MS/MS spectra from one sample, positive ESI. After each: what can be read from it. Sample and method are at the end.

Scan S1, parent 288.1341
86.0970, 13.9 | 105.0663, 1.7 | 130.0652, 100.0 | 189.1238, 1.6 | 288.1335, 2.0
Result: Best ion formula, uncertain: C15H18N3O3+. (p = 0.81). Retention 112 s.
Peak assignments: 86.0970 C5H12N+; 130.0652 C9H8N+ (loss of C6H10N2O3); 288.1335 C15H18N3O3+ precursor

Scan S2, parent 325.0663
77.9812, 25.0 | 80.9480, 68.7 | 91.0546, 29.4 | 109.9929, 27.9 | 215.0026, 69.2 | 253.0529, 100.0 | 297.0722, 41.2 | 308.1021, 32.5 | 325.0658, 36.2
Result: Losses from the precursor: CO to 297.0722. Low-mass fragments fit 91.0546 C7H7+. Retention 148 s.

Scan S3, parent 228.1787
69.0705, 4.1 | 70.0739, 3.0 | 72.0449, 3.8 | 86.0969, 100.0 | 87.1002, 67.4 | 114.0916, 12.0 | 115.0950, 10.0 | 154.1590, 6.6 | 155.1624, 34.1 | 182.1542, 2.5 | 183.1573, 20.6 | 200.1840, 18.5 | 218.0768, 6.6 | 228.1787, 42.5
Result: Ion formula C12H23N2O2+; adduct and structure open. What was isolated is the M+1 isotope of that ion. Retention 188 s.

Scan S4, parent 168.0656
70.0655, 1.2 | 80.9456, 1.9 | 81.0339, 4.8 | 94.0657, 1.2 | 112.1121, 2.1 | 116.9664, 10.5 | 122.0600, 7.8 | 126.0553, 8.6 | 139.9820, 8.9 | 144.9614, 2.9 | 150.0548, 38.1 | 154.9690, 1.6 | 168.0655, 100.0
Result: Ion C8H10NO3+, likely [M+H]+ of C8H9NO3; structure open. (p = 0.85). Retention 189 s.
Peak assignments: 81.0339 C5H5O+ (loss of C3H5NO2); 122.0600 C7H8NO+ (loss of CH2O2); 126.0553 C6H8NO2+ (loss of C2H2O); 150.0548 C8H8NO2+ (loss of H2O); 168.0655 C8H10NO3+ precursor

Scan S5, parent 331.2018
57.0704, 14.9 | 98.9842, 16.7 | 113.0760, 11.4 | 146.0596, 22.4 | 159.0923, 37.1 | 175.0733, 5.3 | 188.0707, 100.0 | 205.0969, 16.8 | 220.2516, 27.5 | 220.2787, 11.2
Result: [M+H]+ of C19H26N2O3, probably Trp-C8:0, CCCCCCCC(=O)NC(Cc1c[nH]c2ccccc12)C(=O)O. Class: Carboxylic acids and derivatives. (p = 0.79). Retention 302 s.
Ranked candidates for C19H26N2O3 [M+H]+: Trp-C8:0, CCCCCCCC(=O)NC(Cc1c[nH]c2ccccc12)C(=O)O 0.79; something else 0.21
Peak assignments: 57.0704 C4H9+; 146.0596 C9H8NO+ (loss of C10H19NO2); 159.0923 C10H11N2+ tryptophan immonium; 188.0707 C11H10NO2+ (loss of C8H17NO); 205.0969 C11H13N2O2+ (loss of C8H14O)

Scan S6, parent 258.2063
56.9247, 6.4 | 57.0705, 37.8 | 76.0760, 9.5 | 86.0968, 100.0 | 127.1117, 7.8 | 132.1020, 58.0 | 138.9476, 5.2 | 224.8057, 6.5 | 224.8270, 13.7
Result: [M+H]+ of C14H27NO3; a weak lead is Leu-C8:0, CCCCCCCC(=O)NC(CC(C)C)C(=O)O or something close to it. Class: Carboxylic acids and derivatives. (p = 0.59). Retention 303 s.
Ranked candidates for C14H27NO3 [M+H]+: Leu-C8:0, CCCCCCCC(=O)NC(CC(C)C)C(=O)O 0.59; something else 0.41
Peak assignments: 57.0705 C4H9+; 76.0760 C3H10NO+ (loss of C11H18O2); 86.0968 C5H12N+ (loss of C9H16O3); 127.1117 C8H15O+ (loss of C6H13NO2); 132.1020 C6H14NO2+ (loss of C8H14O)

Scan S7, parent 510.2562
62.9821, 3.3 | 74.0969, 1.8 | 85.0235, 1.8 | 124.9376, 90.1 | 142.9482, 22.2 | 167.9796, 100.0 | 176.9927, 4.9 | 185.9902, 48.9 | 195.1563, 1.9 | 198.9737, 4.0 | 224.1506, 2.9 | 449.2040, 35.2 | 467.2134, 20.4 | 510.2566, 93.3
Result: Candidate ion formulas, none certain: C23H46NO5P2S+ (score 0.17, explains 83%). Retention 328 s.

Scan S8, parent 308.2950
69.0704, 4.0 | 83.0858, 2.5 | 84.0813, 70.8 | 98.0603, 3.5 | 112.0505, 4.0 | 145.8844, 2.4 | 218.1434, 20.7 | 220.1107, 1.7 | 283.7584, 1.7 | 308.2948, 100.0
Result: Ion C20H38NO+, likely [M+H]+ of C20H37NO; structure open. (p = 0.76). Retention 334 s.
Peak assignments: 69.0704 C5H9+; 84.0813 C5H10N+; 98.0603 C5H8NO+; 308.2948 C20H38NO+ precursor

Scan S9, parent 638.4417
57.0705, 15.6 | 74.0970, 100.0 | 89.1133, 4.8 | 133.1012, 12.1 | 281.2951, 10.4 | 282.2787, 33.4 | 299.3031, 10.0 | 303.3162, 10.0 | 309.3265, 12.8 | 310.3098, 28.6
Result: Low-mass fragments fit 133.1012 C10H13+, 74.0970 C4H12N+, 57.0705 C4H9+. Retention 401 s.

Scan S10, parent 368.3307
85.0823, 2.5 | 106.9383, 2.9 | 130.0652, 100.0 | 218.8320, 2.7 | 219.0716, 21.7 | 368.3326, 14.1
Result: Best ion formula, uncertain: C26H42N+. (p = 0.88). Retention 440 s.
Ranked candidates for C26H41N [M+H]+: 1-tetradecyl-2,3,4,9-tetrahydro-1H-carbazole, CCCCCCCCCCCCCCC1CCCc2c1[nH]c1ccccc21 0.12; 2-tetradecyl-2,3,4,9-tetrahydro-1H-carbazole, CCCCCCCCCCCCCCC1CCc2c([nH]c3ccccc23)C1 0.05; something else 0.83
Peak assignments: 130.0652 C9H8N+; 368.3326 C26H42N+ precursor

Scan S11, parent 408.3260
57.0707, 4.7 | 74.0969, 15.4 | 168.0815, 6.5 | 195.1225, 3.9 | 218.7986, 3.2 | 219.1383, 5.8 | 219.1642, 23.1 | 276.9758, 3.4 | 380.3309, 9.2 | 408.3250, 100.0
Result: Losses from the precursor: CO to 380.3309. Low-mass fragments fit 168.0815 C12H10N+, 74.0969 C4H12N+. Retention 447 s.

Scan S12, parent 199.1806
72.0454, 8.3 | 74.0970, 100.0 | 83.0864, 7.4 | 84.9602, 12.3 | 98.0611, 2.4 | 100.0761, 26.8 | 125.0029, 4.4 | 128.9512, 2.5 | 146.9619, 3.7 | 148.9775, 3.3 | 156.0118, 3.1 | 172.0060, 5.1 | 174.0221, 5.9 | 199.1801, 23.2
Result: Ion C11H23N2O+, likely [M+H]+ of C11H22N2O; structure open. A better scan would help confirm this. (p = 0.91). Retention 494 s.
Ranked candidates for C11H22N2O [M+H]+: 3-cyclohexyl-1,1-diethylurea, CCN(CC)C(=O)NC1CCCCC1 0.41; something else 0.59
Peak assignments: 72.0454 C3H6NO+ (loss of C8H17N); 74.0970 C4H12N+ (loss of C7H11NO); 83.0864 C6H11+ (loss of C5H12N2O); 100.0761 C5H10NO+ (loss of C6H13N); 199.1801 C11H23N2O+ precursor

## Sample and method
Source: Escherichia coli
Mass spectrometer: Q Exactive HF
Preparation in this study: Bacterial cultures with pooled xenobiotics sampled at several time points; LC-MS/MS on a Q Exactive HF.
Time: time point 3
Method: Q Exactive HF
Title: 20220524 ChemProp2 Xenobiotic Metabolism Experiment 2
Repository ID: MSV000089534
